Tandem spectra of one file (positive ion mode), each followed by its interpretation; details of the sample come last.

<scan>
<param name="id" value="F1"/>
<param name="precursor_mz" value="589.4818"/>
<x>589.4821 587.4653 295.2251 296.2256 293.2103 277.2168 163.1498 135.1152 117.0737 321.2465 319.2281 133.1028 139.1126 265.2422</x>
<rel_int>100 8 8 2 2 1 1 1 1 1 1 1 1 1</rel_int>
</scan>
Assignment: Composition C35H66NaO5+; not identified further. Another ion of the same compound would help confirm this. Elutes at 769 s.

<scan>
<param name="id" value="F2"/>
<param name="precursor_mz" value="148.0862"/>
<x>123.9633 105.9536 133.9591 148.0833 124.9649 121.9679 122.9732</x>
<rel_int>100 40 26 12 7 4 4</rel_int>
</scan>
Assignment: Likely inorganic or metal-containing ion. Confidence 0.80. Elutes at 776 s.

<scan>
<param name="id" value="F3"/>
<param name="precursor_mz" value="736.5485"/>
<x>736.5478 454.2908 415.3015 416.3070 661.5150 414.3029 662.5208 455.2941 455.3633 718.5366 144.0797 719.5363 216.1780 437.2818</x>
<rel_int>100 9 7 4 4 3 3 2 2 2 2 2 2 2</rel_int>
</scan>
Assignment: C44H75NNaO6+; most likely C44H75NO6 as [M+Na]+. No structure assigned. Likely class: Steroids and steroid derivatives. A better scan would help confirm this. Confidence 0.73. Elutes at 779 s.
Fragment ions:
  736.5478 = precursor
  718.5366 = C44H73NNaO5+ (H2O lost)
  662.5208 = C42H71NaO4+•
  661.5150 = C42H70NaO4+ (C2H5NO2 lost)
  454.2908 = C26H41NNaO4+
  416.3070 = C28H41NaO+•
  415.3015 = C21H44NaO6+
  144.0797 = C10H10N+
Structure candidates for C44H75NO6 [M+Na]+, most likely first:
  CCCCCCCCC=CCCCCCCCC(=O)OC1CCC2(C)C(CCC3C2CC(O)C2(C)C(C(C)CCC(=O)NCC(=O)O)CCC32)C1 (in silico) (12%)
  other (88%)

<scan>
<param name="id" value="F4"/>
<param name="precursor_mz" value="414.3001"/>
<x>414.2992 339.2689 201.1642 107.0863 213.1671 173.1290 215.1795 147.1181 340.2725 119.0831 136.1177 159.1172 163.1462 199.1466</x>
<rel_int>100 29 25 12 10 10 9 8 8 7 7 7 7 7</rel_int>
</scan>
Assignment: Composition C26H40NO3+; not identified further. Elutes at 779 s.

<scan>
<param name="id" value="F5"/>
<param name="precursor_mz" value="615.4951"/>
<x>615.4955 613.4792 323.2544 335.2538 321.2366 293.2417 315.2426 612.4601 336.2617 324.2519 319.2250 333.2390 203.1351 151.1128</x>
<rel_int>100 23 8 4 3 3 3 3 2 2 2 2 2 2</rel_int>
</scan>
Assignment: Best ion formula, uncertain: C37H68NaO5+. Elutes at 780 s.

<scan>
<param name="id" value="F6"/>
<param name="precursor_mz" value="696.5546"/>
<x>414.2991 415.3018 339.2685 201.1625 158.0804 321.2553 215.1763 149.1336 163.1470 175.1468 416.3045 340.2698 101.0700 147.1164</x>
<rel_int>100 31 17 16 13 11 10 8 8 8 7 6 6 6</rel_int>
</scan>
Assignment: Best ion formula, uncertain: C44H74NO5+. Confidence 0.81. Elutes at 781 s.
Fragment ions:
  414.2991 = C26H40NO3+
  339.2685 = C24H35O+
  321.2553 = C24H33+
  201.1625 = C15H21+
  175.1468 = C13H19+
  163.1470 = C12H19+
  158.0804 = C7H12NO3+
  147.1164 = C11H15+

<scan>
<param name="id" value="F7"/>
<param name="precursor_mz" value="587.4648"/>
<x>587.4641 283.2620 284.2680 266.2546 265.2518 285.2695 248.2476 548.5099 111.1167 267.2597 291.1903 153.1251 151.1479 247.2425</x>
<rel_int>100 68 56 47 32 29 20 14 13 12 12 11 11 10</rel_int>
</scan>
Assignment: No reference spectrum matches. Formula: undetermined. Fragments with one fitting formula: 151.1479 C11H19+, 111.1167 C8H15+. Elutes at 782 s.

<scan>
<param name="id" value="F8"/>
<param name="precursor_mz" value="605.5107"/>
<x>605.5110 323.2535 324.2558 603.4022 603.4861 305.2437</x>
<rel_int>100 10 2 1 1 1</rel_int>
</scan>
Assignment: Best ion formula, uncertain: C36H70NaO5+. Confidence 0.69. Elutes at 783 s.
Fragment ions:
  605.5110 = precursor
  323.2535 = C18H36NaO3+
  305.2437 = C18H34NaO2+
Structure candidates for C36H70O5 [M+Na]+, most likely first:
  12-(12-hydroxyoctadecanoyloxy)octadecanoic acid, CCCCCCC(O)CCCCCCCCCCC(=O)OC(CCCCCC)CCCCCCCCCCC(=O)O (14%)
  2-(18-hydroxyoctadecanoyloxy)octadecanoic acid, CCCCCCCCCCCCCCCCC(OC(=O)CCCCCCCCCCCCCCCCCO)C(=O)O (6%)
  2-(12-hydroxyoctadecanoyloxy)octadecanoic acid, CCCCCCCCCCCCCCCCC(OC(=O)CCCCCCCCCCC(O)CCCCCC)C(=O)O (6%)
  12-(7-hydroxyoctadecanoyloxy)octadecanoic acid, CCCCCCCCCCCC(O)CCCCCC(=O)OC(CCCCCC)CCCCCCCCCCC(=O)O (4%)
  12-hydroxyoctadecanoyl 12-hydroxyoctadecanoate, CCCCCCC(O)CCCCCCCCCCC(=O)OC(=O)CCCCCCCCCCC(O)CCCCCC (3%)
  other (67%)

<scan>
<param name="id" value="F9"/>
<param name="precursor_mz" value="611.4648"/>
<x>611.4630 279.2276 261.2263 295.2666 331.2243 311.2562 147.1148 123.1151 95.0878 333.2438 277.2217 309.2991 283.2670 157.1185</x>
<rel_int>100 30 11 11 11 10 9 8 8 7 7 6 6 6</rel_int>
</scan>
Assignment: Best ion formula, uncertain: C37H64NaO5+. Elutes at 791 s.
Fragment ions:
  611.4630 = precursor
  333.2438 = C21H33O3+
  279.2276 = C16H32NaO2+

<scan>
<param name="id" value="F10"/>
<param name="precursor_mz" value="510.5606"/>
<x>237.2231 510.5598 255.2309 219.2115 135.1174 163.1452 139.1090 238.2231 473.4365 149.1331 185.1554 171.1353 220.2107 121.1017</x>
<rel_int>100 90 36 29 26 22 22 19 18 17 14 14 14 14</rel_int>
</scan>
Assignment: Composition C34H72NO+; not identified further. A better scan would help confirm this. Elutes at 791 s.

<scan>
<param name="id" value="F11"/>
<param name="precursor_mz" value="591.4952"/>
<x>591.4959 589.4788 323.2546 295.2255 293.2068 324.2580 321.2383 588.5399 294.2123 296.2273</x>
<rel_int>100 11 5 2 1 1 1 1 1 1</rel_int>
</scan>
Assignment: Composition C35H68NaO5+; not identified further. Elutes at 802 s.

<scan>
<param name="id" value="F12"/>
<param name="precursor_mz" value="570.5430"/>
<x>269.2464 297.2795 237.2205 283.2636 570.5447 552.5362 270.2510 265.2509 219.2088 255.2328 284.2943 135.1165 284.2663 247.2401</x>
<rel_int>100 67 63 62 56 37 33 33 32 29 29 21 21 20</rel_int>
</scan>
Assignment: C35H72NO4+; most likely C35H71NO4 as [M+H]+. No structure assigned. A better scan would help confirm this. Confidence 0.78. Elutes at 802 s.
Fragment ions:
  570.5447 = precursor
  552.5362 = C35H70NO3+ (H2O lost)
  297.2795 = C19H37O2+
  284.2943 = C18H38NO+
  283.2636 = C18H35O2+
  269.2464 = C17H33O2+
  265.2509 = C18H33O+
  255.2328 = C16H31O2+
  247.2401 = C18H31+
  237.2205 = C16H29O+
  135.1165 = C10H15+

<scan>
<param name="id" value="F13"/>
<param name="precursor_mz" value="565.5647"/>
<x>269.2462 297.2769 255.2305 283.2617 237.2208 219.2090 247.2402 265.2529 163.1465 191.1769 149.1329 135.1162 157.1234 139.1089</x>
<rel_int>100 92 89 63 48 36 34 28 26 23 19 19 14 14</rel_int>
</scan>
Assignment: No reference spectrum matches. Tentative formulas, best first: C36H73N2O2+ (score 0.12, explains 81%). Fragments with one fitting formula: 149.1329 C11H17+, 135.1162 C10H15+. Elutes at 804 s.

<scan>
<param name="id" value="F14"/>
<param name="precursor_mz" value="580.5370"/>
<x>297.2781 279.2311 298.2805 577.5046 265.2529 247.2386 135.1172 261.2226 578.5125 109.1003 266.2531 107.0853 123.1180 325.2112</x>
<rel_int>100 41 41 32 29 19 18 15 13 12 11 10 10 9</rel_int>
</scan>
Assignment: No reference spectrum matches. Formula: undetermined. Fragments with one fitting formula: 135.1172 C10H15+, 107.0853 C8H11+. Elutes at 808 s.

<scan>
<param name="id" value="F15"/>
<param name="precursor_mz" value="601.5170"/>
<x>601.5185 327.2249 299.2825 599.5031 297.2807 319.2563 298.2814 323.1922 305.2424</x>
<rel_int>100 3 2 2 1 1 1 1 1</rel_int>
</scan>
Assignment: Best ion formula, uncertain: C37H70NaO4+. Elutes at 809 s.

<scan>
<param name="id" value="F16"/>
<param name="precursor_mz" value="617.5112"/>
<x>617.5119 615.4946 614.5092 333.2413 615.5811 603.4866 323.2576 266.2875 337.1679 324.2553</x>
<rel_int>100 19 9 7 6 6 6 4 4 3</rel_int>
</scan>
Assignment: Best ion formula, uncertain: C37H70NaO5+. A better scan would help confirm this. Elutes at 810 s.

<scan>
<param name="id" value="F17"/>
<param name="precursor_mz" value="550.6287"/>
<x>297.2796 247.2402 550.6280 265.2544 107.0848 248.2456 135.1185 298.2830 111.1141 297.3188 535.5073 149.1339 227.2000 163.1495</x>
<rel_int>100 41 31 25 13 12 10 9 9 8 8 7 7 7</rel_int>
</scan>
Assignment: Best ion formula, uncertain: C38H80N+. Much of the strong signal is not assigned to this ion. Elutes at 811 s.

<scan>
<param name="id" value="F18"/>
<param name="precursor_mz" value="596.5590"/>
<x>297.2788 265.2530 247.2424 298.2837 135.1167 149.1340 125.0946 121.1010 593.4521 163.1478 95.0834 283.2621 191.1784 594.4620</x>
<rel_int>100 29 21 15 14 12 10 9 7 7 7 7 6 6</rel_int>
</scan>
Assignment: C37H74NO4+; most likely C37H70O4 as [M+NH4]+. No structure assigned. Confidence 0.78. Elutes at 812 s.
Fragment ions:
  297.2788 = C19H37O2+
  283.2621 = C18H35O2+
  265.2530 = C18H33O+
  247.2424 = C18H31+
  191.1784 = C14H23+
  163.1478 = C12H19+
  135.1167 = C10H15+
  121.1010 = C9H13+

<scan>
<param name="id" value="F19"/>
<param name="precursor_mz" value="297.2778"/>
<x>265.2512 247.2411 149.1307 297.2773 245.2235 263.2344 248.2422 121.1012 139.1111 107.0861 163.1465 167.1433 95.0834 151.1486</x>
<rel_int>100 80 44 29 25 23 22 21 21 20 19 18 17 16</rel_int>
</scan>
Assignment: Tentatively the lipid FA 18:1 methyl ester (C19H36O2, [M+H]+). Confidence 0.58. Elutes at 837 s.
Fragment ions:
  297.2773 = precursor
  265.2512 = C18H33O+ (CH4O lost)
  247.2411 = C18H31+ (CH6O2 lost)
  167.1433 = C11H19O+
  151.1486 = C11H19+
  139.1111 = C9H15O+
  121.1012 = C9H13+
  107.0861 = C8H11+

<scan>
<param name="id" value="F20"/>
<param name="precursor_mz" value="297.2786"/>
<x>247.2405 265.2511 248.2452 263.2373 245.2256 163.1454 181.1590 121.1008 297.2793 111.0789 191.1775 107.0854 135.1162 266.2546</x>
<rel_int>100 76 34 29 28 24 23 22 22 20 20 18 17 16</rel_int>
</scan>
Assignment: Tentatively the lipid FA 18:1 methyl ester (C19H36O2, [M+H]+). Confidence 0.58. Elutes at 868 s.
Fragment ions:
  297.2793 = precursor
  265.2511 = C18H33O+ (CH4O lost)
  263.2373 = C18H31O+ (CH6O lost)
  247.2405 = C18H31+ (CH6O2 lost)
  245.2256 = C18H29+ (CH8O2 lost)
  181.1590 = C12H21O+
  135.1162 = C10H15+
  121.1008 = C9H13+
  107.0854 = C8H11+

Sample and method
Organism or sample type: Homo sapiens
Acquired on: maXis
Study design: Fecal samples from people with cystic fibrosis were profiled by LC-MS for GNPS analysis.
Clinical group: cystic fibrosis
Material: feces
Title: CF Fecal study
Repository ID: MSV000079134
